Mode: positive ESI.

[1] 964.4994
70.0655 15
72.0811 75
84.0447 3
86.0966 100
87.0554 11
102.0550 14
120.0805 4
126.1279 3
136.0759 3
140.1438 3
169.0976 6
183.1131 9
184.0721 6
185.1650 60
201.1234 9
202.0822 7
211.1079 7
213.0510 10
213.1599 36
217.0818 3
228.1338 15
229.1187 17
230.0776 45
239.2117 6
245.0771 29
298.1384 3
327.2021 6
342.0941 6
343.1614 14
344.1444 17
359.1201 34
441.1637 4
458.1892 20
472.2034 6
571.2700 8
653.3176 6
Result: Low-mass fragments fit 169.0976 C8H13N2O2+, 102.0550 C4H8NO2+, 87.0554 C3H7N2O+, 86.0966 C5H12N+, 72.0811 C4H10N+, 70.0655 C4H8N+. Eluted at 133 s.

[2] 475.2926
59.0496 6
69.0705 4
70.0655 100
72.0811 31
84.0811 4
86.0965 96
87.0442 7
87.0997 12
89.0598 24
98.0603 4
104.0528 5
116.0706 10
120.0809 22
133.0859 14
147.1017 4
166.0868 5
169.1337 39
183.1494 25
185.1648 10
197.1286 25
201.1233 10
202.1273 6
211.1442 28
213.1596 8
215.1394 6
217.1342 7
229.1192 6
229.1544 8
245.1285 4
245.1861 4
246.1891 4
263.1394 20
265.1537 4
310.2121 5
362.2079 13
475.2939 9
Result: Low-mass fragments fit 169.1337 C9H17N2O+, 166.0868 C9H12NO2+, 133.0859 C6H13O3+, 120.0809 C8H10N+, 116.0706 C5H10NO2+, 89.0598 C4H9O2+, 87.0442 C4H7O2+, 86.0965 C5H12N+, 72.0811 C4H10N+, 70.0655 C4H8N+, 59.0496 C3H7O+. Commonly read as 120.0809 (phenylalanine immonium), 89.0598 (polyethylene glycol unit), 86.0965 (leucine or isoleucine immonium), though other structures fit. Eluted at 140 s.

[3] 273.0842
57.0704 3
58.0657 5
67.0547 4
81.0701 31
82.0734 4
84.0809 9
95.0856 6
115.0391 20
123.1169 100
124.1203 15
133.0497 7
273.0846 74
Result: Low-mass fragments fit 115.0391 C5H7O3+, 95.0856 C7H11+, 84.0809 C5H10N+, 81.0701 C6H9+, 58.0657 C3H8N+. Eluted at 137 s.

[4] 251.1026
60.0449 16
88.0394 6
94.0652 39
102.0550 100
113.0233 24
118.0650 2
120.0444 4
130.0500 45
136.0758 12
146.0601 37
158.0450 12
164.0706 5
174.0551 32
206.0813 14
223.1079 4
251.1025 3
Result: Tentatively methyl 4-(2-aminophenyl)-2-formamido-4-oxobutanoate, COC(=O)C(CC(=O)c1ccccc1N)NC=O or a related isomer (C12H14N2O4, [M+H]+). Likely class: Carboxylic acids and derivatives. Estimated probability 0.51. Eluted at 136 s.
Peak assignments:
  251.1025 precursor
  206.0813 C11H12NO3+ (loss of CH3NO)
  174.0551 C10H8NO2+ (loss of C2H7NO2)
  164.0706 C9H10NO2+ (loss of C3H5NO2)
  158.0450 C6H8NO4+ (loss of C6H7N)
  146.0601 C9H8NO+
  136.0758 C8H10NO+
  130.0500 C5H8NO3+
  113.0233 C5H5O3+
  102.0550 C4H8NO2+
  94.0652 C6H8N+
  88.0394 C3H6NO2+
  60.0449 C2H6NO+
Structure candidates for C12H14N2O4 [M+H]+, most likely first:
  methyl 4-(2-aminophenyl)-2-formamido-4-oxobutanoate, COC(=O)C(CC(=O)c1ccccc1N)NC=O (34%)
  none of these (66%)

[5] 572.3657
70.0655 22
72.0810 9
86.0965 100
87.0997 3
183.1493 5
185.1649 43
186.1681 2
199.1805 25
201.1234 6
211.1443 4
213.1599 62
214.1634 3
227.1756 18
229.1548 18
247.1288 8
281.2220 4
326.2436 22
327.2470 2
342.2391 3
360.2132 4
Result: Low-mass fragments fit 86.0965 C5H12N+, 72.0810 C4H10N+, 70.0655 C4H8N+. Commonly read as 86.0965 (leucine or isoleucine immonium), 70.0655 (proline immonium), though other structures fit. Eluted at 130 s.

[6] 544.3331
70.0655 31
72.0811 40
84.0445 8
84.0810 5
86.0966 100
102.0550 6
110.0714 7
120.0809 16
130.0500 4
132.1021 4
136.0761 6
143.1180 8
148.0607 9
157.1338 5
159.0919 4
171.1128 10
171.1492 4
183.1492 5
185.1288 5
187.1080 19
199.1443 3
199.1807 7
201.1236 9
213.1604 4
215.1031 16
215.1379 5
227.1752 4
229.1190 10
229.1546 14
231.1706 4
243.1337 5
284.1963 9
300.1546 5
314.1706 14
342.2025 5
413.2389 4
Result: Tentative composition C25H46N5O8+. Estimated probability 0.69. Eluted at 134 s.
Peak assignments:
  342.2025 C16H28N3O5+
  314.1706 C14H24N3O5+
  300.1546 C13H22N3O5+
  284.1963 C14H26N3O3+
  243.1337 C11H19N2O4+
  229.1546 C11H21N2O3+
  229.1190 C10H17N2O4+
  215.1031 C9H15N2O4+
  201.1236 C9H17N2O3+
  199.1807 C11H23N2O+
  187.1080 C8H15N2O3+
  185.1288 C9H17N2O2+
  183.1492 C10H19N2O+
  171.1492 C9H19N2O+
  171.1128 C8H15N2O2+
  157.1338 C8H17N2O+
  148.0607 C5H10NO4+
  143.1180 C7H15N2O+
  136.0761 C8H10NO+
  130.0500 C5H8NO3+
  120.0809 C8H10N+
  110.0714 C5H8N3+
  102.0550 C4H8NO2+
  86.0966 C5H12N+
  84.0810 C5H10N+
  84.0445 C4H6NO+
  72.0811 C4H10N+
  70.0655 C4H8N+

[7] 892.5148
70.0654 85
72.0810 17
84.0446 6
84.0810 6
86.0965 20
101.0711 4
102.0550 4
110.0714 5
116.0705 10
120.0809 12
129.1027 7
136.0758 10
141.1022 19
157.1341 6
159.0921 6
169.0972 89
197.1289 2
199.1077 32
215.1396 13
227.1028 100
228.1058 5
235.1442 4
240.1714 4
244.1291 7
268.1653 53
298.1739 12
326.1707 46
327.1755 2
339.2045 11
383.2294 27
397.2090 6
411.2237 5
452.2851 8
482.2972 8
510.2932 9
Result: Low-mass fragments fit 169.0972 C8H13N2O2+, 159.0921 C10H11N2+, 157.1341 C8H17N2O+, 141.1022 C7H13N2O+, 136.0758 C8H10NO+, 129.1027 C6H13N2O+, 120.0809 C8H10N+, 116.0705 C5H10NO2+, 86.0965 C5H12N+, 84.0810 C5H10N+, 84.0446 C4H6NO+, 72.0810 C4H10N+, 70.0654 C4H8N+. Commonly read as 86.0965 (leucine or isoleucine immonium), 70.0654 (proline immonium), though other structures fit. Eluted at 139 s.

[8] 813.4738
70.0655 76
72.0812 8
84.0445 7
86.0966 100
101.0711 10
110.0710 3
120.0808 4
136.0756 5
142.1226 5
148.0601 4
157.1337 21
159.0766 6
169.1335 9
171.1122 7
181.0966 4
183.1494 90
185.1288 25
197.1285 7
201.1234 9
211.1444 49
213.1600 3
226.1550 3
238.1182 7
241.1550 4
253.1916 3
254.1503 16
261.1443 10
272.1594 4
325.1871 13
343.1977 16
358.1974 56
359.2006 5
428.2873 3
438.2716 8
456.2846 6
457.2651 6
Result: Low-mass fragments fit 159.0766 C6H11N2O3+, 157.1337 C8H17N2O+, 142.1226 C8H16NO+, 101.0711 C4H9N2O+, 86.0966 C5H12N+, 84.0445 C4H6NO+, 72.0812 C4H10N+, 70.0655 C4H8N+. Commonly read as 86.0966 (leucine or isoleucine immonium), 70.0655 (proline immonium), though other structures fit. Eluted at 131 s.

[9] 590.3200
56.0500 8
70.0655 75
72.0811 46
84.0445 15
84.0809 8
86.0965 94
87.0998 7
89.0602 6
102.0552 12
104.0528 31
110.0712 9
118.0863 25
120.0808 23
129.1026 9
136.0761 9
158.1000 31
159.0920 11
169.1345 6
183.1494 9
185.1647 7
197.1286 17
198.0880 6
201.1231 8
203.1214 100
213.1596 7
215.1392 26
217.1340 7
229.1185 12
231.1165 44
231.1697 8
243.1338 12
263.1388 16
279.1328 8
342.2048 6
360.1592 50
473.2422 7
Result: C29H44N5O8+; most likely C29H43N5O8 as [M+H]+. No structure assigned. Likely class: Polypeptides. A better scan would help confirm this. Estimated probability 0.84. Eluted at 132 s.
Peak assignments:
  263.1388 C14H19N2O3+
  243.1338 C11H19N2O4+
  231.1697 C11H23N2O3+
  231.1165 C18H15+
  229.1185 C10H17N2O4+
  217.1340 C13H17N2O+
  215.1392 C10H19N2O3+
  213.1596 C11H21N2O2+
  201.1231 C9H17N2O3+
  198.0880 C8H12N3O3+
  197.1286 C10H17N2O2+
  185.1647 C10H21N2O+
  183.1494 C10H19N2O+
  169.1345 C9H17N2O+
  159.0920 C10H11N2+
  136.0761 C8H10NO+
  129.1026 C6H13N2O+
  120.0808 C8H10N+
  118.0863 C5H12NO2+
  110.0712 C5H8N3+
  102.0552 C4H8NO2+
  86.0965 C5H12N+
  84.0809 C5H10N+
  84.0445 C4H6NO+
  72.0811 C4H10N+
  70.0655 C4H8N+
  56.0500 C3H6N+

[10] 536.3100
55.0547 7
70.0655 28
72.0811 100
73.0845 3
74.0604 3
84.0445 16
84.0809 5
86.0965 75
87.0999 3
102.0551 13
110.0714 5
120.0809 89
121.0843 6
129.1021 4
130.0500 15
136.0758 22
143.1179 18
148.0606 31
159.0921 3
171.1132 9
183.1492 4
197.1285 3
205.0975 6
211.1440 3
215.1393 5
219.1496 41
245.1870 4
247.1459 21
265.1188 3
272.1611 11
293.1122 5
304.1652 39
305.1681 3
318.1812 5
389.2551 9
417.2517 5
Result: Low-mass fragments fit 171.1132 C8H15N2O2+, 143.1179 C7H15N2O+, 136.0758 C8H10NO+, 130.0500 C5H8NO3+, 120.0809 C8H10N+, 102.0551 C4H8NO2+, 86.0965 C5H12N+, 84.0445 C4H6NO+, 72.0811 C4H10N+, 70.0655 C4H8N+, 55.0547 C4H7+. Commonly read as 136.0758 (tyrosine immonium), 120.0809 (phenylalanine immonium), 86.0965 (leucine or isoleucine immonium), though other structures fit. Eluted at 134 s.

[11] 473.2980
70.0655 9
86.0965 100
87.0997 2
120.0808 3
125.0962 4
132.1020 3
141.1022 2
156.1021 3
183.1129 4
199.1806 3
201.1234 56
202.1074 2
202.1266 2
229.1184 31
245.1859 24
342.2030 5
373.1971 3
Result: Tentative composition C22H41N4O7+. A better scan would help confirm this. Estimated probability 0.70. Eluted at 141 s.
Peak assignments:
  342.2030 C16H28N3O5+
  245.1859 C12H25N2O3+
  229.1184 C10H17N2O4+
  201.1234 C9H17N2O3+
  125.0962 C8H13O+
  86.0965 C5H12N+
  70.0655 C4H8N+

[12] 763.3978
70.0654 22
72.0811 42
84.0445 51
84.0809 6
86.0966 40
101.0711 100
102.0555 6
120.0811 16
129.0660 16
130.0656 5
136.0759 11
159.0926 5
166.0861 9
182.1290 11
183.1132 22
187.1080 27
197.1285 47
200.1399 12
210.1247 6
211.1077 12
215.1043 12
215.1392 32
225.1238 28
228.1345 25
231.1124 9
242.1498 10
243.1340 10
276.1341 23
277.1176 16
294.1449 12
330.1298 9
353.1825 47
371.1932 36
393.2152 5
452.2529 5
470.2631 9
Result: Low-mass fragments fit 136.0759 C8H10NO+, 130.0656 C9H8N+, 129.0660 C5H9N2O2+, 120.0811 C8H10N+, 102.0555 C4H8NO2+, 101.0711 C4H9N2O+, 86.0966 C5H12N+, 84.0809 C5H10N+, 84.0445 C4H6NO+, 72.0811 C4H10N+, 70.0654 C4H8N+. Commonly read as 120.0811 (phenylalanine immonium), 86.0966 (leucine or isoleucine immonium), 84.0445 (glutamate or glutamine fragment), though other structures fit. Eluted at 135 s.

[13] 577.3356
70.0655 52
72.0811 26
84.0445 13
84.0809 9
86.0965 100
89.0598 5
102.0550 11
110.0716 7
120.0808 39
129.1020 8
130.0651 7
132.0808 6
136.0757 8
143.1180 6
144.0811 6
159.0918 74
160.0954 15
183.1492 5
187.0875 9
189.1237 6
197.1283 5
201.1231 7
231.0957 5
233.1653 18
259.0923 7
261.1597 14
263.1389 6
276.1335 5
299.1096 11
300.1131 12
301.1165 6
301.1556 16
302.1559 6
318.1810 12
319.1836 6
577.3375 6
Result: C28H45N6O7+; most likely C28H44N6O7 as [M+H]+. No structure assigned. A better scan would help confirm this. Estimated probability 0.80. Eluted at 134 s.
Peak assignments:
  577.3375 precursor
  318.1810 C17H24N3O3+
  301.1556 C17H21N2O3+
  300.1131 C19H14N3O+
  299.1096 C10H15N6O5+
  276.1335 C14H18N3O3+
  263.1389 C14H19N2O3+
  261.1597 C15H21N2O2+
  259.0923 C10H15N2O6+
  233.1653 C14H21N2O+
  201.1231 C9H17N2O3+
  197.1283 C10H17N2O2+
  189.1237 C8H17N2O3+
  187.0875 C11H11N2O+
  183.1492 C10H19N2O+
  159.0918 C10H11N2+
  144.0811 C10H10N+
  143.1180 C7H15N2O+
  136.0757 C8H10NO+
  132.0808 C9H10N+
  130.0651 C9H8N+
  129.1020 C6H13N2O+
  120.0808 C8H10N+
  110.0716 C5H8N3+
  102.0550 C4H8NO2+
  86.0965 C5H12N+
  84.0809 C5H10N+
  84.0445 C4H6NO+
  72.0811 C4H10N+
  70.0655 C4H8N+

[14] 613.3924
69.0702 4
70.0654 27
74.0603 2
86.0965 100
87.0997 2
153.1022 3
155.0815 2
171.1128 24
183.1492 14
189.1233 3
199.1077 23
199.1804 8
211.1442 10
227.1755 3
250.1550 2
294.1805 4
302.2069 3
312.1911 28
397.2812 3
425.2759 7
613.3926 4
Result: Low-mass fragments fit 171.1128 C8H15N2O2+, 86.0965 C5H12N+, 70.0654 C4H8N+. Commonly read as 86.0965 (leucine or isoleucine immonium), 70.0654 (proline immonium), though other structures fit. Ranked ion formulas (unconfirmed): C29H53N6O8+ (score 0.22, explains 98%). Eluted at 143 s.

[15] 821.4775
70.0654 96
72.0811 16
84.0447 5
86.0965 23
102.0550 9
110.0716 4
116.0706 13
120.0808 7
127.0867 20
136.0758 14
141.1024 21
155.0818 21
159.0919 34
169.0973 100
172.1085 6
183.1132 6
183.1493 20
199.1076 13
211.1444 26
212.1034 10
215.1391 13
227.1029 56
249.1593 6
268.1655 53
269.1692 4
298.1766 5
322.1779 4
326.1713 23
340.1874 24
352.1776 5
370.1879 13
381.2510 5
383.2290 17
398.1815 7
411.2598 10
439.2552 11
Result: Low-mass fragments fit 169.0973 C8H13N2O2+, 159.0919 C10H11N2+, 155.0818 C7H11N2O2+, 141.1024 C7H13N2O+, 136.0758 C8H10NO+, 127.0867 C6H11N2O+, 120.0808 C8H10N+, 116.0706 C5H10NO2+, 102.0550 C4H8NO2+, 86.0965 C5H12N+, 72.0811 C4H10N+, 70.0654 C4H8N+. Commonly read as 159.0919 (tryptophan immonium), 86.0965 (leucine or isoleucine immonium), 70.0654 (proline immonium), though other structures fit. Eluted at 138 s.

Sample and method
Source given for the study: environmental samples
Acquired on: Q Exactive
Preparation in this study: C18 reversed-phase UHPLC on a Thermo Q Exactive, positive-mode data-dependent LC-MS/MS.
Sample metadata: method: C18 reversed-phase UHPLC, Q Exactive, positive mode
Title: EMP 500 Metabolomics
Accession: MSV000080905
